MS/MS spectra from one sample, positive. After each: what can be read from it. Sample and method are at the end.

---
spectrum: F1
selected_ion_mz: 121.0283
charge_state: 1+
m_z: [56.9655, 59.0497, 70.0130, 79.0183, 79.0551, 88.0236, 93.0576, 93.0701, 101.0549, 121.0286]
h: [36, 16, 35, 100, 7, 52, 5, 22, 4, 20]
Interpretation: Best ion formula, uncertain: C7H5O2+. May be an in-source fragment. Some main peaks are unassigned, so the spectrum may be mixed. RT 8.6 min.

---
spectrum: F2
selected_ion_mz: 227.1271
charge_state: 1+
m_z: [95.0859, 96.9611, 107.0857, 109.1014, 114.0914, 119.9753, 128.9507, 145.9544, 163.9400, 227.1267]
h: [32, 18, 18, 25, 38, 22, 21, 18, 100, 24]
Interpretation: Best ion formula, uncertain: C12H19O4+. Some main peaks are unassigned, so the spectrum may be mixed. RT 8.6 min.

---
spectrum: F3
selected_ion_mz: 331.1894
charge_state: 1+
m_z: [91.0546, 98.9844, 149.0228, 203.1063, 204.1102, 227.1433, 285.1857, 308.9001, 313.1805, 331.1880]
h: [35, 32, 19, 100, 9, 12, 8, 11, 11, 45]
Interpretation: [M+H]+ of C20H26O4, probably 15-Hydroxy-7-oxodehydroabietic acid, CC(C)(O)c1ccc2c(c1)C(=O)CC1C(C)(C(=O)O)CCCC21C. Class: Prenol lipids. RT 8.6 min.
Annotated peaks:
91.0546 = C7H7+
149.0228 = C8H5O3+
203.1063 = C13H15O2+
227.1433 = C16H19O+
285.1857 = C19H25O2+ loss of CH2O2
313.1805 = C20H25O3+ loss of H2O
331.1880 = C20H27O4+ (precursor)
Possible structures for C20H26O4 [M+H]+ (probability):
15-Hydroxy-7-oxodehydroabietic acid, CC(C)(O)c1ccc2c(c1)C(=O)CC1C(C)(C(=O)O)CCCC21C: 0.71
something else: 0.29

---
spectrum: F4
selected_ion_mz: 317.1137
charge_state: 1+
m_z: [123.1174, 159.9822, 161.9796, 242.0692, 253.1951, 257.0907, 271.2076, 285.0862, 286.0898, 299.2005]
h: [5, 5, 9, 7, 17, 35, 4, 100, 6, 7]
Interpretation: Best ion formula, uncertain: C16H17N2O5+. RT 8.6 min.
Annotated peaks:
257.0907 = C14H13N2O3+ loss of C2H4O2
285.0862 = C15H13N2O4+ loss of CH4O

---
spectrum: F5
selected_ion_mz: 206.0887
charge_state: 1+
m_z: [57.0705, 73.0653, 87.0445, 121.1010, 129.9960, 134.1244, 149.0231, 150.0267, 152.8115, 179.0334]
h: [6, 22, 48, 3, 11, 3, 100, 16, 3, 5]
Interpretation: [M+H-H2O]+ of C12H14O4; best candidate, uncertain: Monobutyl phthalate, CCCCOC(=O)c1ccccc1C(=O)O. What was isolated is the M+1 isotope of that ion. RT 8.6 min.

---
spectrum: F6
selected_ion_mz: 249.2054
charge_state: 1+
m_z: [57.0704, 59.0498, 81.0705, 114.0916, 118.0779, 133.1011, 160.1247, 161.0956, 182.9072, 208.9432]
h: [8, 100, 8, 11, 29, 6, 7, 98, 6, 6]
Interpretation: Low-mass fragments fit 59.0498 C3H7O+, 57.0704 C4H9+. No confident formula. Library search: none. RT 8.7 min.

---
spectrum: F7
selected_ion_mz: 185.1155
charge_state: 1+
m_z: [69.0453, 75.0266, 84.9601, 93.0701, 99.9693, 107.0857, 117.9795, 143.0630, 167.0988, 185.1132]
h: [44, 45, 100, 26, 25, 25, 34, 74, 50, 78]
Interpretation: Low-mass fragments fit 107.0857 C8H11+, 93.0701 C7H9+. No confident formula. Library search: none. RT 8.7 min.

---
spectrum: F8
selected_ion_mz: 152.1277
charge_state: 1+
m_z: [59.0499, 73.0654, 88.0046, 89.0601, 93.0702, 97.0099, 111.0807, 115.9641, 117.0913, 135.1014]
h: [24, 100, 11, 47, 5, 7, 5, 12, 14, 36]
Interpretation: Tentatively 2-(2-Ethoxyethoxy)ethanol, CCOCCOCCO or a related isomer (C6H14O3, [M+NH4]+). Class: Organooxygen compounds. RT 8.7 min.
Annotated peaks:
59.0499 = C3H7O+ loss of C3H11NO2
73.0654 = C4H9O+ loss of C2H9NO2
89.0601 = C4H9O2+ loss of C2H9NO
117.0913 = C6H13O2+ loss of H2O + NH3
135.1014 = C6H15O3+ loss of NH3
Possible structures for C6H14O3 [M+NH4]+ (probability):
2-(2-Ethoxyethoxy)ethanol, CCOCCOCCO: 0.49
something else: 0.51

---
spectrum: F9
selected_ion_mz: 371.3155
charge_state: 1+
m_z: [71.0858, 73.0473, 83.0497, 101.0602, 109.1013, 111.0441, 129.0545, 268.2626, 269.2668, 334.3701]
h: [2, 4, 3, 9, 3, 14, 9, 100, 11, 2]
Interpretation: Composition C22H43O4+; not identified further. A better scan would help confirm this. RT 8.7 min.

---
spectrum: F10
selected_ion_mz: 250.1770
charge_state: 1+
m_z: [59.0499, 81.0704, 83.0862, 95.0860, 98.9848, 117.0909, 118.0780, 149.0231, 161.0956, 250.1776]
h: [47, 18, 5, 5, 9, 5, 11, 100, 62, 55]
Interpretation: Composition C13H25NNaO2+; not identified further. Another ion of the same compound would help confirm this. Some main peaks are unassigned, so the spectrum may be mixed. RT 8.7 min.

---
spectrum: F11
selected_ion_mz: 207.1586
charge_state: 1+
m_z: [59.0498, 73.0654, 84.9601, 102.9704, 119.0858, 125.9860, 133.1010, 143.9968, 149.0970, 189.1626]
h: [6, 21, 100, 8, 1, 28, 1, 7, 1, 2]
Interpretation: Likely formula C10H22O4 ([M+H]+, ion C10H23O4+). Some main peaks are unassigned, so the spectrum may be mixed. RT 8.8 min.

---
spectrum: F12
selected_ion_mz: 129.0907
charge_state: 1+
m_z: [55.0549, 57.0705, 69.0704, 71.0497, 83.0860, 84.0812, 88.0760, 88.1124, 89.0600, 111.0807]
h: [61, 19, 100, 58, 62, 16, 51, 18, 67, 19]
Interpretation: Losses from the precursor: H2O to 111.0807, CH2O2 to 83.0860, C2H4O2 to 69.0704. Low-mass fragments fit 89.0600 C4H9O2+, 88.0760 C4H10NO+, 84.0812 C5H10N+, 83.0860 C6H11+, 69.0704 C5H9+, 57.0705 C4H9+, 55.0549 C4H7+. No confident formula. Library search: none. RT 8.8 min.

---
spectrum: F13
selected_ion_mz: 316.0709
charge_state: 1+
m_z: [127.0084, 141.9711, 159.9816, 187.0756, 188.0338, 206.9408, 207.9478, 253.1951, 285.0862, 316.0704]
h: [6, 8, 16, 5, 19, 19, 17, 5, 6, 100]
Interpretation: No confident formula. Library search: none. RT 8.8 min.

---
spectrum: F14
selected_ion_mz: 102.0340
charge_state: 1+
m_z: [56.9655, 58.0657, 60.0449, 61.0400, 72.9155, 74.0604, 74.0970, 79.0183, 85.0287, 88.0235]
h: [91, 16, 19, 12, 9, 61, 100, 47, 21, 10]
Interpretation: No confident formula. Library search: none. RT 8.8 min.

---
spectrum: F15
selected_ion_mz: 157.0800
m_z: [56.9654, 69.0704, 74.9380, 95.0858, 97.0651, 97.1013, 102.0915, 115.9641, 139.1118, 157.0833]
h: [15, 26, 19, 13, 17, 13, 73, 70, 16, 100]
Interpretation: Low-mass fragments fit 97.1013 C7H13+, 95.0858 C7H11+, 69.0704 C5H9+. No confident formula. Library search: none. RT 8.8 min.

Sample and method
Listed for the study as a whole: Bacteria, Fungi
Acquired on: Q Exactive Plus
Run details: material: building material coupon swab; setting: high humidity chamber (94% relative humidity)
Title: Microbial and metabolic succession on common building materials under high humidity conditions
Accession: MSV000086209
